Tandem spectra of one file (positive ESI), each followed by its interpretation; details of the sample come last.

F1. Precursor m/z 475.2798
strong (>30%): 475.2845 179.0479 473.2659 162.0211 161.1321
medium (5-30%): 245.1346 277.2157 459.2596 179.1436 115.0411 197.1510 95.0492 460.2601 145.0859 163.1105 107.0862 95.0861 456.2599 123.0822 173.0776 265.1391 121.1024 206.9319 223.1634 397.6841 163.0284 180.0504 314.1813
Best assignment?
Ion C23H43N2O6S+, likely [M+H]+ of C23H42N2O6S; structure open. Likely class: Carboxylic acids and derivatives. This scan alone may not settle the call. Eluted at 252 s.
Peaks:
  95.0492 C6H7O+
  95.0861 C7H11+
  107.0862 C8H11+
  121.1024 C9H13+
  123.0822 C8H11O+
  145.0859 C7H13O3+
  161.1321 C12H17+
  162.0211 C5H8NO3S+
  163.1105 C11H15O+
  179.1436 C12H19O+
  223.1634 C9H23N2O4+
  265.1391 C10H21N2O6+
  277.2157 C18H29O2+
  314.1813 C16H28NO3S+
  475.2845 C23H43N2O6S+ (precursor)

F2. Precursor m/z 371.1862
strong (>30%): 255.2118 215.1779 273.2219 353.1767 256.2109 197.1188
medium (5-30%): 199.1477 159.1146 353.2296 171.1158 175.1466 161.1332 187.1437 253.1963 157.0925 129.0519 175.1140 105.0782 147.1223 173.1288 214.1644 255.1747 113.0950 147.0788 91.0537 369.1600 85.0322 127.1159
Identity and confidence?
Tentative composition C19H31O5S+. Eluted at 252 s.
Peaks:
  91.0537 C7H7+
  113.0950 C7H13O+
  147.0788 C10H11O+
  161.1332 C12H17+
  171.1158 C13H15+
  175.1140 C9H19OS+
  175.1466 C13H19+
  197.1188 C11H17O3+
  199.1477 C15H19+
  215.1779 C16H23+
  253.1963 C16H29S+
  255.1747 C18H23O+
  255.2118 C16H31S+
  273.2219 C19H29O+ loss of H2O4S
  353.1767 C19H29O4S+ loss of H2O

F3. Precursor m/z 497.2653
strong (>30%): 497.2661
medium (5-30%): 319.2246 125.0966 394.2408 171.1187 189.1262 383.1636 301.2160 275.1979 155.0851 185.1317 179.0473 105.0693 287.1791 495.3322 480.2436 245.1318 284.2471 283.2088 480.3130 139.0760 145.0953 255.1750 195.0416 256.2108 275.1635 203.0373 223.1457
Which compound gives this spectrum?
Tentatively LTD4, CCCCCC=CCC=CC=CC=CC(SCC(N)C(=O)NCC(=O)O)C(O)CCCC(=O)O or a related isomer (C25H40N2O6S, [M+H]+). This scan alone may not settle the call. Eluted at 253 s.
Ranked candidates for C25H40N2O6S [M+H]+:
  LTD4, CCCCCC=CCC=CC=CC=CC(SCC(N)C(=O)NCC(=O)O)C(O)CCCC(=O)O (51%)
  14,15-LTD4 (LMFA03020032), CCCCCC(O)C(C=CC=CC=CCC=CCCCC(=O)O)SCC(N)C(=O)NCC(=O)O (6%)
  not listed (43%)
Peaks:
  105.0693 C8H9+
  125.0966 C8H13O+
  139.0760 C8H11O2+
  155.0851 C12H11+
  185.1317 C14H17+
  189.1262 C13H17O+
  203.0373 C8H11O4S+
  256.2108 C15H30NS+
  301.2160 C20H29O2+
  480.2436 C25H38NO6S+ loss of NH3
  497.2661 C25H41N2O6S+ (precursor)

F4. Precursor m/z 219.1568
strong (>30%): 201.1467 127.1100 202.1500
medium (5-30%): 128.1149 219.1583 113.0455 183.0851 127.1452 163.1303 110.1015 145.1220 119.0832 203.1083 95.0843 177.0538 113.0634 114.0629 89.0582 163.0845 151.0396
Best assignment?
Ion formula C11H23O4+; adduct and structure open. This scan alone may not settle the call. Eluted at 254 s.

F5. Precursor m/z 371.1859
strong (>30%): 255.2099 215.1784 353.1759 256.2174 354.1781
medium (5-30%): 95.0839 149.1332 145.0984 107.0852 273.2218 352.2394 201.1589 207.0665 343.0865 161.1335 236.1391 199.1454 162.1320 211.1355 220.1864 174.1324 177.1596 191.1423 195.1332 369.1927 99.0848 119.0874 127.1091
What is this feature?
Tentative composition C19H31O5S+. Some main peaks are unassigned, so the spectrum may be mixed. Eluted at 255 s.

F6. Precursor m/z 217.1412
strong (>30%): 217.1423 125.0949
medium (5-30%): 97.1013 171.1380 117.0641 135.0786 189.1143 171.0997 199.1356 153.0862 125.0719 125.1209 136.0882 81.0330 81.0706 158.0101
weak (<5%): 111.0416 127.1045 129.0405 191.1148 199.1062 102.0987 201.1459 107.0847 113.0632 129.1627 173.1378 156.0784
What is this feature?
Tentative composition C11H21O4+. Eluted at 256 s.
Ranked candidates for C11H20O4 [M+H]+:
  azelaic acid monoethyl ester, CCOC(=O)CCCCCCCC(=O)O (20%)
  not listed (80%)
Peaks:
  81.0330 C5H5O+
  81.0706 C6H9+
  97.1013 C7H13+
  107.0847 C8H11+
  125.0949 C8H13O+ loss of C3H8O3
  129.1627 C9H21+ loss of C2O4
  171.0997 C9H15O3+ loss of C2H6O
  171.1380 C10H19O2+ loss of CH2O2
  189.1143 C9H17O4+ loss of C2H4
  217.1423 C11H21O4+ (precursor)

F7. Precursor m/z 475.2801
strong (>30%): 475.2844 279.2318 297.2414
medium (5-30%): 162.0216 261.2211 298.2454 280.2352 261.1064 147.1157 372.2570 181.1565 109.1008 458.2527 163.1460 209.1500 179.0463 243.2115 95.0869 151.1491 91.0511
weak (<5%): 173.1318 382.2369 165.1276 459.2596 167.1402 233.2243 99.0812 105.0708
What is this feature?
Tentative composition C23H43N2O6S+. This scan alone may not settle the call. Eluted at 257 s.
Peaks:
  91.0511 C2H7N2O2+
  95.0869 C7H11+
  99.0812 C6H11O+
  105.0708 C8H9+
  109.1008 C8H13+
  147.1157 C11H15+
  151.1491 C11H19+
  162.0216 C5H8NO3S+
  163.1460 C7H19N2O2+
  165.1276 C11H17O+
  173.1318 C13H17+
  179.0463 C8H7N2O3+
  209.1500 C8H21N2O4+
  261.2211 C18H29O+
  279.2318 C18H31O2+
  297.2414 C18H33O3+
  458.2527 C23H40NO6S+ loss of NH3
  475.2844 C23H43N2O6S+ (precursor)

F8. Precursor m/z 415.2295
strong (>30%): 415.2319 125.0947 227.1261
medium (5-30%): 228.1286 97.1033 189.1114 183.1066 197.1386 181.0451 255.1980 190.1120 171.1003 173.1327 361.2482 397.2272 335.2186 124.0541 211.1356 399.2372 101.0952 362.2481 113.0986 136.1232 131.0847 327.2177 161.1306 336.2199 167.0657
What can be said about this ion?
Ion formula C21H35O8+; adduct and structure open. This scan alone may not settle the call. Eluted at 257 s.

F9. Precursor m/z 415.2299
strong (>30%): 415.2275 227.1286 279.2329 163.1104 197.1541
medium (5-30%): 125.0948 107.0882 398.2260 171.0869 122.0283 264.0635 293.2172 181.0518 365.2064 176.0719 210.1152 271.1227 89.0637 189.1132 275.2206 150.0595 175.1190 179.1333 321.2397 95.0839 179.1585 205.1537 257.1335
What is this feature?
Tentative composition C21H35O8+. This scan alone may not settle the call. Some main peaks are unassigned, so the spectrum may be mixed. Eluted at 259 s.

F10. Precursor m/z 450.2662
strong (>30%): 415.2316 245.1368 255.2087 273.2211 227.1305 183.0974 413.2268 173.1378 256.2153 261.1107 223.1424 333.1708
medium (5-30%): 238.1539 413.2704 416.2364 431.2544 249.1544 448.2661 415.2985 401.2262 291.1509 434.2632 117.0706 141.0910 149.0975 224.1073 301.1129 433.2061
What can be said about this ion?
Ion formula C21H40NO9+; adduct and structure open. Likely class: Glycerolipids. This scan alone may not settle the call. Eluted at 259 s.
Peaks:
  117.0706 C9H9+
  141.0910 C8H13O2+
  149.0975 C10H13O+
  224.1073 C15H14NO+
  245.1368 C12H21O5+
  255.2087 C19H27+
  273.2211 C19H29O+
  333.1708 C19H25O5+
  415.2316 C21H35O8+ loss of H2O + NH3

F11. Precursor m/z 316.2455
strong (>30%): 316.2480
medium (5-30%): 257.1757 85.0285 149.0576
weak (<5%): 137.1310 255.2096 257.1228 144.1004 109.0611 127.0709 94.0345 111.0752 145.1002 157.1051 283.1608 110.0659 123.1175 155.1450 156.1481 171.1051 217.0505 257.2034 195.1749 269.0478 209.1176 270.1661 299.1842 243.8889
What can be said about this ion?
Ion formula C17H34NO4+; adduct and structure open. This scan alone may not settle the call. Eluted at 260 s.

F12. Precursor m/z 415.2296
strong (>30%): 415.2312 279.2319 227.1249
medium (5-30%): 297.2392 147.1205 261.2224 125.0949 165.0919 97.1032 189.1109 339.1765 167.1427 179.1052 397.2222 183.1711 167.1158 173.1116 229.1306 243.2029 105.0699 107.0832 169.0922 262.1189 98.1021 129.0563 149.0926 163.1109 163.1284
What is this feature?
Tentative composition C21H35O8+. This scan alone may not settle the call. Eluted at 260 s.
Peaks:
  105.0699 C8H9+
  125.0949 C8H13O+
  129.0563 C6H9O3+
  163.1109 C11H15O+
  165.0919 C10H13O2+
  167.1427 C11H19O+
  179.1052 C11H15O2+
  189.1109 C9H17O4+
  261.2224 C18H29O+
  279.2319 C18H31O2+
  297.2392 C18H33O3+
  339.1765 C18H27O6+ loss of C3H8O2
  397.2222 C21H33O7+ loss of H2O
  415.2312 C21H35O8+ (precursor)

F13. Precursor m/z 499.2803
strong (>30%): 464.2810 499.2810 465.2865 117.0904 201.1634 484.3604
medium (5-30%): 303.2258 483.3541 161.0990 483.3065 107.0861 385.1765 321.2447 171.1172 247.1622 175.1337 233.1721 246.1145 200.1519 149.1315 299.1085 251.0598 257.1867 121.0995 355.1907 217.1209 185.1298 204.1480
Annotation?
Ion C25H43N2O6S+, likely [M+H]+ of C25H42N2O6S; structure open. Likely class: Carboxylic acids and derivatives. This scan alone may not settle the call. Eluted at 261 s.
Peaks:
  107.0861 C8H11+
  117.0904 C6H13O2+
  121.0995 C9H13+
  149.1315 C11H17+
  161.0990 C8H17OS+
  171.1172 C13H15+
  175.1337 C9H19O3+
  185.1298 C9H17N2O2+
  201.1634 C15H21+
  257.1867 C13H25N2O3+
  299.1085 C13H19N2O4S+
  303.2258 C15H31N2O4+
  385.1765 C18H29N2O5S+
  499.2810 C25H43N2O6S+ (precursor)

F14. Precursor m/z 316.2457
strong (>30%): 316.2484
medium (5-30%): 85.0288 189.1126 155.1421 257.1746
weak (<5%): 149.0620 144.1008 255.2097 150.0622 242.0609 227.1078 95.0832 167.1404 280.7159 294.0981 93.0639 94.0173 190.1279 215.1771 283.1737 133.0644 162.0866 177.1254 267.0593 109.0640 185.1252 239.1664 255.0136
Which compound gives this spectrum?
Ion formula C17H34NO4+; adduct and structure open. This scan alone may not settle the call. Eluted at 262 s.

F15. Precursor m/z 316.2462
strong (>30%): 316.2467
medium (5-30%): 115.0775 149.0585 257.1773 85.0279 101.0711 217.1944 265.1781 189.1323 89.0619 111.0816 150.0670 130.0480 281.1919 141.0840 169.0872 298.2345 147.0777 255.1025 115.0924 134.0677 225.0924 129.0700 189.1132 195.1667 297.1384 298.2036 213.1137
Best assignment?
Tentative composition C17H34NO4+. This scan alone may not settle the call. Eluted at 263 s.

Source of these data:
Organism: Homo sapiens
MS platform: maXis
Preparation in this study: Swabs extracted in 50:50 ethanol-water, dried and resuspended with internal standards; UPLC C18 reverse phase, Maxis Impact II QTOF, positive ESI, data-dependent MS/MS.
This injection: clinical group: healthy; material: skin swab, armpit; time: Week 3; method: reverse phase C18, positive ESI, Maxis Impact II
Dataset: Lululemon clothes study
Keywords: clothes, beauty
MassIVE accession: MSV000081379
